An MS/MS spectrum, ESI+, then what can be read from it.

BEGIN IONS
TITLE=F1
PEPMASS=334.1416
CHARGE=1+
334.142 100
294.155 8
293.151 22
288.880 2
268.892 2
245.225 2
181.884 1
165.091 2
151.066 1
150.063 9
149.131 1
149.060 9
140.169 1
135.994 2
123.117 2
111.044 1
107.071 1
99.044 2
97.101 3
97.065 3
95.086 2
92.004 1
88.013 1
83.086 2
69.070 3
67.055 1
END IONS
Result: Ion formula C19H21NNaO3+; adduct and structure open. Another ion of the same compound would help confirm this. Retention time: 5.0 min.

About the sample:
Source: Homo sapiens
Mass spectrometer: Q Exactive
Study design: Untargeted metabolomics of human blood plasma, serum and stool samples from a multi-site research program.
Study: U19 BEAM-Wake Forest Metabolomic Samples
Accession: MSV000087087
